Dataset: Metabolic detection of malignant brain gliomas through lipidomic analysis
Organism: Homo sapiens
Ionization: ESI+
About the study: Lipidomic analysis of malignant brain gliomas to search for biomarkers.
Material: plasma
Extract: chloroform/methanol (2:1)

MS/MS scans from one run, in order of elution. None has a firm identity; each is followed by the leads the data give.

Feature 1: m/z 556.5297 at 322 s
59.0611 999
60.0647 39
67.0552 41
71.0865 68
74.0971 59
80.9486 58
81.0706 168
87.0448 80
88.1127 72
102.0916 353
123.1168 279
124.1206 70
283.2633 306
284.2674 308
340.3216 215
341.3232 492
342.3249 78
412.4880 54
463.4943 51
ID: Best ion formula, uncertain: C34H70NO4+.

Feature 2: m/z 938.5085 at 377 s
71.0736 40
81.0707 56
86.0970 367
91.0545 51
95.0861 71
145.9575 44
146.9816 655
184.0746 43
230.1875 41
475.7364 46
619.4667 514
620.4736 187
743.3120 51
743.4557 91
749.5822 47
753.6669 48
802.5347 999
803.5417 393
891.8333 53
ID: Fragments with one fitting formula: 95.0861 C7H11+, 91.0545 C7H7+, 86.0970 C5H12N+, 81.0707 C6H9+.

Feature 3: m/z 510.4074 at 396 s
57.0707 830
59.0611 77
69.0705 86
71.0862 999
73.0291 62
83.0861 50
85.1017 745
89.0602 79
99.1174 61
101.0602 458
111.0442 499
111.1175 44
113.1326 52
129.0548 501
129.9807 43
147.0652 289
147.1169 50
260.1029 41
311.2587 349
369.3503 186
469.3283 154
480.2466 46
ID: Fragments with one fitting formula: 147.1169 C11H15+, 113.1326 C8H17+, 99.1174 C7H15+, 89.0602 C4H9O2+, 85.1017 C6H13+, 83.0861 C6H11+, 73.0291 C3H5O2+, 71.0862 C5H11+, 69.0705 C5H9+, 59.0611 C2H7N2+, 57.0707 C4H9+. Tentative formulas, best first: C30H57NO3P+, score 0.43.

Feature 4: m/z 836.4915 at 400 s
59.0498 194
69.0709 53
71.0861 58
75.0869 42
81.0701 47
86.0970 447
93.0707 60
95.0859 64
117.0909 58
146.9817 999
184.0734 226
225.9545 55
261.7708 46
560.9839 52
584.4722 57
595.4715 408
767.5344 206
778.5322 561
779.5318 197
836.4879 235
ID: Fragments with one fitting formula: 95.0859 C7H11+, 93.0707 C7H9+, 86.0970 C5H12N+, 71.0861 C5H11+, 69.0709 C5H9+, 59.0498 C3H7O+.

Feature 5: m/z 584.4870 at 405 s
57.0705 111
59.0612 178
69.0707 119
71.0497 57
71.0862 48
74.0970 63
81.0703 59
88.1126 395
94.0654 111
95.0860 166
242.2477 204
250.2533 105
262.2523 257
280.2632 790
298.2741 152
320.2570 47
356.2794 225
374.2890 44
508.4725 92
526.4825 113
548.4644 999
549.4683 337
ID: Fragments with one fitting formula: 95.0860 C7H11+, 94.0654 C6H8N+, 88.1126 C5H14N+, 81.0703 C6H9+, 74.0970 C4H12N+, 69.0707 C5H9+, 59.0612 C2H7N2+, 57.0705 C4H9+.

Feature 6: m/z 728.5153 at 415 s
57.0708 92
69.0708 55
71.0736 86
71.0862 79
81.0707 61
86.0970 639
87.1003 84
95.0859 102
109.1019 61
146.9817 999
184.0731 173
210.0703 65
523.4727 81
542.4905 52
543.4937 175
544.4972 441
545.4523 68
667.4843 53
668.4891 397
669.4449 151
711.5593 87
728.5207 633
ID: Ion C38H76NNaO8P+, likely [M+Na]+ of C38H76NO8P; structure open. Confidence 0.77.
Peaks:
  57.0708 C4H9+
  69.0708 C5H9+
  71.0862 C5H11+
  81.0707 C6H9+
  86.0970 C5H12N+
  95.0859 C7H11+
  109.1019 C8H13+
  146.9817 C2H5NaO4P+
  542.4905 C34H65NNaO2+
  543.4937 C33H68O3P+
  669.4449 C35H67NaO8P+ (loss of C3H9N)
  728.5207 precursor

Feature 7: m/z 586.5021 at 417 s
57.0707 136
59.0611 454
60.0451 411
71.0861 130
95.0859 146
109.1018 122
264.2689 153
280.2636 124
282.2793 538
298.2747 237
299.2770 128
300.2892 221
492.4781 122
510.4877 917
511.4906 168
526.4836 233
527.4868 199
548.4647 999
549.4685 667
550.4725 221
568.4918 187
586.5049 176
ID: Ion C34H68NO6+, likely [M+H]+ of C34H67NO6; structure open. Confidence 0.97.
Peaks:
  57.0707 C4H9+
  60.0451 C2H6NO+
  71.0861 C5H11+
  95.0859 C7H11+
  109.1018 C8H13+
  264.2689 C18H34N+
  280.2636 C18H34NO+
  282.2793 C18H36NO+
  298.2747 C18H36NO2+
  300.2892 C18H38NO2+
  492.4781 C32H62NO2+ (loss of C2H6O4)
  510.4877 C32H64NO3+ (loss of C2H4O3)
  526.4836 C32H64NO4+ (loss of C2H4O2)
  568.4918 C34H66NO5+ (loss of H2O)
  586.5049 precursor

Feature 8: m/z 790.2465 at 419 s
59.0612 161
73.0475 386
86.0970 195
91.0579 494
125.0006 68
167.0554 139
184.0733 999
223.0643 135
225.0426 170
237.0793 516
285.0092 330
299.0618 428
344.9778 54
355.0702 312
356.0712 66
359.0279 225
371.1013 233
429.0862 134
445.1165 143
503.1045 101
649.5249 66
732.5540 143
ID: Reads as siloxane background ion. Confidence 0.95.

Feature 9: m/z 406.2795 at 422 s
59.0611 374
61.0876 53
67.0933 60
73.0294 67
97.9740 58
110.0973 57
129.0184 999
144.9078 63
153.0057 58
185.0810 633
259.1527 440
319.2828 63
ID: Tentatively CCCCCCOC(=O)C(O)(CC(=O)OCCCC)CC(=O)OCCCC or a related isomer (C20H36O7, [M+NH4]+). Class: Carboxylic acids and derivatives. Confidence 0.51.
Peaks:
  73.0294 C3H5O2+
  129.0184 C5H5O4+
  185.0810 C9H13O4+
Possible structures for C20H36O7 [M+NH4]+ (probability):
  CCCCCCOC(=O)C(O)(CC(=O)OCCCC)CC(=O)OCCCC (0.05)
  tributyl 2-ethoxypropane-1,2,3-tricarboxylate, CCCCOC(=O)CC(CC(=O)OCCCC)(OCC)C(=O)OCCCC (0.05)
  not listed (0.90)

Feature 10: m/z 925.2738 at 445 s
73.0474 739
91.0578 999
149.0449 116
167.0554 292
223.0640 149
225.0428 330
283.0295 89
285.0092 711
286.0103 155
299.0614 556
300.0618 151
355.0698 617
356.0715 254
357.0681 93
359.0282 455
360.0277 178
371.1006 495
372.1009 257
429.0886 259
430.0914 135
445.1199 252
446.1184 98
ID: Reads as siloxane background ion. Confidence 0.95.

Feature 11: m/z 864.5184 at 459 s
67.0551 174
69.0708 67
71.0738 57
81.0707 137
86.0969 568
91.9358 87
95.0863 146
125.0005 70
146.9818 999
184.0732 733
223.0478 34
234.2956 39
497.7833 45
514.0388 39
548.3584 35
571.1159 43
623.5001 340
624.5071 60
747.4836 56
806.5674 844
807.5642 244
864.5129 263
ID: Fragments with one fitting formula: 95.0863 C7H11+, 86.0969 C5H12N+, 81.0707 C6H9+, 69.0708 C5H9+, 67.0551 C5H7+.

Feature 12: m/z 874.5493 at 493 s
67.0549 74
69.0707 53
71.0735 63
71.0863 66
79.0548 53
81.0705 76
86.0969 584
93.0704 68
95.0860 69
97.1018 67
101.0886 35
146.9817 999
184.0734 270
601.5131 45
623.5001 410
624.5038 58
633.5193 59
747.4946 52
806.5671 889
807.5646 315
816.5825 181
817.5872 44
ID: Fragments with one fitting formula: 97.1018 C7H13+, 95.0860 C7H11+, 93.0704 C7H9+, 86.0969 C5H12N+, 81.0705 C6H9+, 79.0548 C6H7+, 71.0863 C5H11+, 69.0707 C5H9+, 67.0549 C5H7+.

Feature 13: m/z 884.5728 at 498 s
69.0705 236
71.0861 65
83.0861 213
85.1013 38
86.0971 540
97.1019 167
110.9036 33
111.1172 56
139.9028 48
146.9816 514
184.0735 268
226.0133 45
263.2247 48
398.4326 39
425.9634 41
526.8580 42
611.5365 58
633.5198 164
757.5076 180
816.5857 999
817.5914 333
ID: Fragments with one fitting formula: 111.1172 C8H15+, 97.1019 C7H13+, 86.0971 C5H12N+, 83.0861 C6H11+, 71.0861 C5H11+, 69.0705 C5H9+.

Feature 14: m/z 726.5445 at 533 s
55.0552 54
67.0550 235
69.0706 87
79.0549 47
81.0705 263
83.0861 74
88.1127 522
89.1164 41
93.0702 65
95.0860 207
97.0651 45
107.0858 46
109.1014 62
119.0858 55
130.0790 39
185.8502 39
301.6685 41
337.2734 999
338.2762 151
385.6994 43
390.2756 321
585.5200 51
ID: Tentatively the lipid PE O-36:4 (C41H76NO7P, [M+H]+). Confidence 0.60.
Peaks:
  55.0552 C4H7+
  67.0550 C5H7+
  69.0706 C5H9+
  79.0549 C6H7+
  81.0705 C6H9+
  83.0861 C6H11+
  88.1127 C5H14N+
  93.0702 C7H9+
  95.0860 C7H11+
  97.0651 C6H9O+
  107.0858 C8H11+
  109.1014 C8H13+
  119.0858 C9H11+
  337.2734 C21H37O3+
  390.2756 C20H41NO4P+

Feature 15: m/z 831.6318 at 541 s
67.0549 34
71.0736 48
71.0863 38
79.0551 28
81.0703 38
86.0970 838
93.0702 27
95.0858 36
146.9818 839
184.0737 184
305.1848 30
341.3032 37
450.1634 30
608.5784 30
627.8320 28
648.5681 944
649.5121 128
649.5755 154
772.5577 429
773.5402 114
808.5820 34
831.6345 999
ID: Composition C47H89N2NaO6P+; not identified further. Class: Sphingolipids. Confidence 0.99.
Peaks:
  71.0863 C5H11+
  86.0970 C5H12N+
  146.9818 C2H5NaO4P+
  831.6345 precursor
